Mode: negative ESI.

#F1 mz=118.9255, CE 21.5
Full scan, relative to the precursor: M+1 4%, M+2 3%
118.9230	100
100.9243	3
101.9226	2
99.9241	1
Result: Reads as inorganic or metal-containing ion. tR 128 s.

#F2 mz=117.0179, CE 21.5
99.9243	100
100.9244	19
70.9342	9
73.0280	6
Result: Reads as inorganic or metal-containing ion. The spectrum may be mixed. tR 128 s.

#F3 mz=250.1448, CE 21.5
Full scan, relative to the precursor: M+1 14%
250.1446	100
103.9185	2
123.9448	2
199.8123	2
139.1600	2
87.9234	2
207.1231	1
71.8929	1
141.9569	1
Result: Reads as inorganic or metal-containing ion. A better scan would help confirm this. tR 128 s.

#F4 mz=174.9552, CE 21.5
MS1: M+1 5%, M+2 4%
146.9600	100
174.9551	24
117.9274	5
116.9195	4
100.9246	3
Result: Reads as inorganic or metal-containing ion. tR 129 s.

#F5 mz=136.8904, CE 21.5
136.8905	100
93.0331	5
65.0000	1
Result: Reads as inorganic or metal-containing ion. A better scan would help confirm this. tR 129 s.

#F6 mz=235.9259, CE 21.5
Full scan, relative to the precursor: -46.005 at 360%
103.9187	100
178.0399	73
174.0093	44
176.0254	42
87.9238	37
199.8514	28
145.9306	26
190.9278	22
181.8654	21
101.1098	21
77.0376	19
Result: Reads as inorganic or metal-containing ion. tR 129 s.

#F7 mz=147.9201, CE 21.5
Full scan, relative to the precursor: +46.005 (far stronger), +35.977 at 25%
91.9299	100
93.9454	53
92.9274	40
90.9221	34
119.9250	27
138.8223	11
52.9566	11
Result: Reads as inorganic or metal-containing ion. tR 129 s.

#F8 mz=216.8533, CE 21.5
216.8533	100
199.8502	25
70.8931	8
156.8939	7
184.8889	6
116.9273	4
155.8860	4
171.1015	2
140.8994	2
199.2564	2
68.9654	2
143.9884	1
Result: Reads as inorganic or metal-containing ion. tR 129 s.

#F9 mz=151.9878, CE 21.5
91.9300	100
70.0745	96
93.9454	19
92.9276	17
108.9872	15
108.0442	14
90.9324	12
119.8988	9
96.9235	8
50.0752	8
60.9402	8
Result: Reads as inorganic or metal-containing ion. A better scan would help confirm this. tR 130 s.

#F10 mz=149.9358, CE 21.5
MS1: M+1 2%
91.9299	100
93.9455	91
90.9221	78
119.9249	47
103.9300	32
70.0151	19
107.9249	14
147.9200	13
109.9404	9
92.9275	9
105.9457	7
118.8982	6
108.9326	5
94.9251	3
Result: Reads as inorganic or metal-containing ion. tR 131 s.

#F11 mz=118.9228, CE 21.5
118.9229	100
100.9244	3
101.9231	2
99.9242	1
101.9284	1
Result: Reads as inorganic or metal-containing ion. tR 131 s.

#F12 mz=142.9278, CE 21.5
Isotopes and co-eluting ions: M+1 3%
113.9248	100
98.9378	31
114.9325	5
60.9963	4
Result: Reads as inorganic or metal-containing ion. A better scan would help confirm this. tR 131 s.

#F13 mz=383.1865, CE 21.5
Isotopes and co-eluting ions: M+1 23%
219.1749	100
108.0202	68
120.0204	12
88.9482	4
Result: Tentative composition C23H27O5-. tR 131 s.
Peak assignments: 219.1749 = C15H23O-

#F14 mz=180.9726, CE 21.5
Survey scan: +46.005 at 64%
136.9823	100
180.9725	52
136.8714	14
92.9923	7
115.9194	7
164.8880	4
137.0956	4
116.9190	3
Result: Reads as inorganic or metal-containing ion. tR 131 s.

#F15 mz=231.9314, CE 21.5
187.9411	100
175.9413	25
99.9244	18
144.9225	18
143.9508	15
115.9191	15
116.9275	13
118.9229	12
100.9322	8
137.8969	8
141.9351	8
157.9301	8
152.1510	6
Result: Reads as inorganic or metal-containing ion. tR 132 s.

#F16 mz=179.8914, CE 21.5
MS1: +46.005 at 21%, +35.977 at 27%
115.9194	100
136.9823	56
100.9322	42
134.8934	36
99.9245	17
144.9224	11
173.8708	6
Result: Reads as inorganic or metal-containing ion. tR 132 s.

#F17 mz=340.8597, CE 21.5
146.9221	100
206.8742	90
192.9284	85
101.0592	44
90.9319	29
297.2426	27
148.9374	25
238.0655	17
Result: Reads as inorganic or metal-containing ion. tR 132 s.

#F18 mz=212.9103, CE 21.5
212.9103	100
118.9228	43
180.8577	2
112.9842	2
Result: Reads as inorganic or metal-containing ion. tR 132 s.

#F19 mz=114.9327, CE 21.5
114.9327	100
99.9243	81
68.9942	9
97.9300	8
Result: Reads as inorganic or metal-containing ion. A better scan would help confirm this. tR 133 s.

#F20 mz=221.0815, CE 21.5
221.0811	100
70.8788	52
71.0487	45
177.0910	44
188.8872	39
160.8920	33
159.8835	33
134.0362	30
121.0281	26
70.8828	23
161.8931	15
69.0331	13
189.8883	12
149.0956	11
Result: Tentatively Monobutyl phthalate, CCCCOC(=O)c1ccccc1C(=O)O (C12H14O4, [M-H]-). tR 133 s.

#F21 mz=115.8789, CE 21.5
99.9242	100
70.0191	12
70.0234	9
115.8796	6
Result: Reads as inorganic or metal-containing ion. A better scan would help confirm this. The spectrum may be mixed. tR 133 s.

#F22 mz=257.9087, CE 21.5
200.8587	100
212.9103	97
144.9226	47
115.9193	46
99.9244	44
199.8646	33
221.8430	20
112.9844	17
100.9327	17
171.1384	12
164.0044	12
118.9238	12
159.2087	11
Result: Reads as inorganic or metal-containing ion. tR 133 s.

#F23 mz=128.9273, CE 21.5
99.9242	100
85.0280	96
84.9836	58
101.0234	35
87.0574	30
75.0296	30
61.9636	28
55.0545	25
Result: Reads as inorganic or metal-containing ion. A better scan would help confirm this. The spectrum may be mixed. tR 133 s.

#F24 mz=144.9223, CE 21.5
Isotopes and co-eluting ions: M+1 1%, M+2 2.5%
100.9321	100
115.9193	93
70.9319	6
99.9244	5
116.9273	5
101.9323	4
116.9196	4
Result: Reads as inorganic or metal-containing ion. tR 134 s.

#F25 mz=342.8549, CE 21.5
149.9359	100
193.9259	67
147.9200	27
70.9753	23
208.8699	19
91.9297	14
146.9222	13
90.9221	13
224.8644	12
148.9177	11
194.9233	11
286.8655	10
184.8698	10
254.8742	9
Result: Reads as inorganic or metal-containing ion. tR 134 s.

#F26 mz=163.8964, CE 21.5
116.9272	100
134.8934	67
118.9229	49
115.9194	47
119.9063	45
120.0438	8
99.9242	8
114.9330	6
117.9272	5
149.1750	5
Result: Reads as inorganic or metal-containing ion. tR 135 s.

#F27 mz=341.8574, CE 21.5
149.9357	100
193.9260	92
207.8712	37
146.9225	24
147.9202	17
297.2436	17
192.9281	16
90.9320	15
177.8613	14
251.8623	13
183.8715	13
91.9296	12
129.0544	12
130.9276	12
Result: Reads as inorganic or metal-containing ion. tR 135 s.

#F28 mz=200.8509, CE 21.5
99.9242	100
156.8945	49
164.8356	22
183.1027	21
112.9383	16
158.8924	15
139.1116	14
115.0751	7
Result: Reads as inorganic or metal-containing ion. A better scan would help confirm this. The spectrum may be mixed. tR 135 s.

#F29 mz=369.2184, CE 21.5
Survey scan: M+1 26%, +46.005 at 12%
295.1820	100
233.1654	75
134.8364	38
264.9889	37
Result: Tentative composition C22H29N2O3-. A better scan would help confirm this. tR 136 s.
Peak assignments: 295.1820 = C19H23N2O- (C3H6O2 lost); 233.1654 = C14H21N2O-

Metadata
Source: Solanum lycopersicum
Instrument: Thermo Q Exactive Plus Orbitrap
Study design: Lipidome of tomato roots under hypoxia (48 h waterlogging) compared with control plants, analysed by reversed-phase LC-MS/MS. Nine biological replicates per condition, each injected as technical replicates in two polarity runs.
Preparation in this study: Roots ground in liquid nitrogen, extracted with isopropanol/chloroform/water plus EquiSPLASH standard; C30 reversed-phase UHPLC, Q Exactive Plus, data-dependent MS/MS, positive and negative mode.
This injection: extract: isopropanol/chloroform/methanol lipid extraction; strain: Moneymaker; material: roots; treatment: hypoxia (48 h waterlogging); method: C30 reversed phase, negative mode
Project: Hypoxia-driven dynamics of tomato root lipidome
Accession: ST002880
